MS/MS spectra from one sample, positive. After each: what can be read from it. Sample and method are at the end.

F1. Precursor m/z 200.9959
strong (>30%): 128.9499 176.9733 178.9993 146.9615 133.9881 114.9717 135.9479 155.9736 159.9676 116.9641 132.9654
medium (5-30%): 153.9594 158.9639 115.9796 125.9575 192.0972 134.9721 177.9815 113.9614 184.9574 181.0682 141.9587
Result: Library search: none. Formula: undetermined. Mass differences fit CH3NO to 155.9736. tR 3.0 min.

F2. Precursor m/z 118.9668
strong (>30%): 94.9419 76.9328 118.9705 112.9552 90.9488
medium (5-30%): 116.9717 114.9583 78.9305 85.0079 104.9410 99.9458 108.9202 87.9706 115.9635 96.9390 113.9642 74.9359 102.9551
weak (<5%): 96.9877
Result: Likely inorganic or metal-containing ion. (p = 0.80). tR 3.0 min.

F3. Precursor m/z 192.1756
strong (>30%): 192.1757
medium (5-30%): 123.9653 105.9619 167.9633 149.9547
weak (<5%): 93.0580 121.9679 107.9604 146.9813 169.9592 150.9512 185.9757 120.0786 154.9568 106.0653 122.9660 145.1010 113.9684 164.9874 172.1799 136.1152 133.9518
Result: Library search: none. Formula: undetermined. tR 3.1 min.

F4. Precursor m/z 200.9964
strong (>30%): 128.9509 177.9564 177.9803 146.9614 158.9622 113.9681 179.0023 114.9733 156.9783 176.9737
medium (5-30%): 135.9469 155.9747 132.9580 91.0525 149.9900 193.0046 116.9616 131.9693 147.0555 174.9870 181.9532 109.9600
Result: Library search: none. Formula: undetermined. Mass differences fit CH3NO to 155.9747. tR 3.1 min.

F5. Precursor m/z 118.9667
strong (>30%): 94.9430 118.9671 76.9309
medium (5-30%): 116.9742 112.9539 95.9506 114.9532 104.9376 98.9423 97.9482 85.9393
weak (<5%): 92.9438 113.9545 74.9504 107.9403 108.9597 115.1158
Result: Likely inorganic or metal-containing ion. (p = 0.80). tR 3.1 min.

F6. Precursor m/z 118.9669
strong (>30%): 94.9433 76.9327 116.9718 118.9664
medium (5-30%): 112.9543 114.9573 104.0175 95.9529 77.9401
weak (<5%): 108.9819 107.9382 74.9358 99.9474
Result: Likely inorganic or metal-containing ion. (p = 0.80). tR 3.1 min.

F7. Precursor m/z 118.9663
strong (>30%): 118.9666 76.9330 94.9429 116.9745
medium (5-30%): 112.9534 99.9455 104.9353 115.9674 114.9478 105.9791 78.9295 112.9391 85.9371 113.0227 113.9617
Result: Likely inorganic or metal-containing ion. (p = 0.80). tR 3.1 min.

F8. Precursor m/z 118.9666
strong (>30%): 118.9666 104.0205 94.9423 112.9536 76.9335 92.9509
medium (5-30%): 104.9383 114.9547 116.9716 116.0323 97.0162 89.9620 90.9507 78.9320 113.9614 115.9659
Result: Likely inorganic or metal-containing ion. (p = 0.80). tR 3.1 min.

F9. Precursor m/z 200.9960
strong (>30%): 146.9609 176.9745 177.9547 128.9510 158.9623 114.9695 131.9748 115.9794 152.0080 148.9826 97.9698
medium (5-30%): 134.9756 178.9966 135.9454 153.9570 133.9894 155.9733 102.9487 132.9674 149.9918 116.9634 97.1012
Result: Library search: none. Formula: undetermined. Mass differences fit CH3NO to 155.9733. tR 3.1 min.

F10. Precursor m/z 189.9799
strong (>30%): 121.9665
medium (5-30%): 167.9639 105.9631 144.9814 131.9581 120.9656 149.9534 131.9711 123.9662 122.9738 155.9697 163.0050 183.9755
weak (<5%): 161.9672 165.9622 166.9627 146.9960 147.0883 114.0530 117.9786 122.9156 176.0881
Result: Likely inorganic or metal-containing ion. This scan alone may not settle the call. (p = 0.78). tR 3.1 min.

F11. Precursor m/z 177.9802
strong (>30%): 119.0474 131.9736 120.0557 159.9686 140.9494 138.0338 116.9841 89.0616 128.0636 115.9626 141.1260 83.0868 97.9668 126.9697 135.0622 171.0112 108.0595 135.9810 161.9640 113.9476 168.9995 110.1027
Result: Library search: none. Formula: undetermined. Mass differences fit H2O to 159.9686, CH2O2 to 131.9736. tR 3.1 min.

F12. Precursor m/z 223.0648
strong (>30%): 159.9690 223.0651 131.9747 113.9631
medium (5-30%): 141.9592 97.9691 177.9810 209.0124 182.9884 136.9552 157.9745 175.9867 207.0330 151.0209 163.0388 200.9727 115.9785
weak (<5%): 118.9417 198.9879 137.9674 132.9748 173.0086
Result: Likely inorganic or metal-containing ion. (p = 0.80). tR 3.2 min.

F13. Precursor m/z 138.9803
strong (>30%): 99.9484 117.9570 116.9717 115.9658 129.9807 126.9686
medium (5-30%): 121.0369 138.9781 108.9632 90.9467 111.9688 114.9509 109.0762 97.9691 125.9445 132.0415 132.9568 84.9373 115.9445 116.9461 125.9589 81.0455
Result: Likely inorganic or metal-containing ion. This scan alone may not settle the call. (p = 0.78). tR 3.2 min.

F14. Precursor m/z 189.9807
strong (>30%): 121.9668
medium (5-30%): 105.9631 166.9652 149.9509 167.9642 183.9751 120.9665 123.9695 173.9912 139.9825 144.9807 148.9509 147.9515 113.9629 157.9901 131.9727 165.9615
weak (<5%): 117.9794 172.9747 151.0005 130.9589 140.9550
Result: Likely inorganic or metal-containing ion. This scan alone may not settle the call. (p = 0.78). tR 3.2 min.

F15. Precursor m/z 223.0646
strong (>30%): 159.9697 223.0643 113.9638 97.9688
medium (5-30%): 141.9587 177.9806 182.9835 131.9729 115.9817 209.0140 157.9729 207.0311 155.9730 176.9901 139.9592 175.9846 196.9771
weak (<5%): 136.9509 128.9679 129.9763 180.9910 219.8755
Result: Likely inorganic or metal-containing ion. (p = 0.80). tR 3.2 min.

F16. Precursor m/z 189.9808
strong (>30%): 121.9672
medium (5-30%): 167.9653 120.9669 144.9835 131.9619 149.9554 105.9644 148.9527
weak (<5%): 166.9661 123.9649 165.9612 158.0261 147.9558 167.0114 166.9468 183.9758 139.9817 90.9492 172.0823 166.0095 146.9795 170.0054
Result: Likely inorganic or metal-containing ion. (p = 0.80). tR 3.2 min.

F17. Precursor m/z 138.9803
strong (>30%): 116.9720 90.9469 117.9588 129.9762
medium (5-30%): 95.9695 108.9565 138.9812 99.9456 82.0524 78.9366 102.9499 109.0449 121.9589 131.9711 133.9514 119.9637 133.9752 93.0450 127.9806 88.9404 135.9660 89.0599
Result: Likely inorganic or metal-containing ion. This scan alone may not settle the call. (p = 0.78). tR 3.2 min.

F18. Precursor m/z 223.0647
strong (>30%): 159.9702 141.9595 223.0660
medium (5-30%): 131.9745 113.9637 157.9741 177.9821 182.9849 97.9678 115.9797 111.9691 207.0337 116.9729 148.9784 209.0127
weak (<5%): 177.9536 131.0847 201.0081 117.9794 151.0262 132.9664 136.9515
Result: Likely inorganic or metal-containing ion. (p = 0.80). tR 3.2 min.

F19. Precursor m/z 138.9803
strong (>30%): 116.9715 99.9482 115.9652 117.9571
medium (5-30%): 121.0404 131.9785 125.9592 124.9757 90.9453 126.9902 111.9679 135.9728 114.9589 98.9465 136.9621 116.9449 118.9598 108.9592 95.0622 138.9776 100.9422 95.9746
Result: Likely inorganic or metal-containing ion. (p = 0.80). tR 3.2 min.

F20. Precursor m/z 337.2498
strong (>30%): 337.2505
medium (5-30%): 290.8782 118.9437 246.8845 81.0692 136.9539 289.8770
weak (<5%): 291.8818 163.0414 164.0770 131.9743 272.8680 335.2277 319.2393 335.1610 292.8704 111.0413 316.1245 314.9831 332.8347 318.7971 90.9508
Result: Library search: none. Formula: undetermined. Mass differences fit H2O to 319.2393. tR 3.2 min.

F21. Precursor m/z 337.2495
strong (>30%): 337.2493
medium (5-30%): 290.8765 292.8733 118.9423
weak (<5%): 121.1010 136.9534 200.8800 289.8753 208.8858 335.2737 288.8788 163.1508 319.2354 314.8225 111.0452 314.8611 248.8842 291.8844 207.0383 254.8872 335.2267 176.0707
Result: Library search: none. Formula: undetermined. tR 3.2 min.

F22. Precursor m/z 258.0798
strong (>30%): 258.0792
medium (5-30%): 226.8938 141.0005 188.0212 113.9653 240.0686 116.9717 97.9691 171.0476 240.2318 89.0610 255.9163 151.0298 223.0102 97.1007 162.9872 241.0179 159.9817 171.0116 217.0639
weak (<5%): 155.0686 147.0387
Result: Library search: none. Formula: undetermined. Mass differences fit H2O to 240.0686. tR 3.2 min.

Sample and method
MS platform: maXis
Run details: run type: blank
Project: AMG 500 09202016
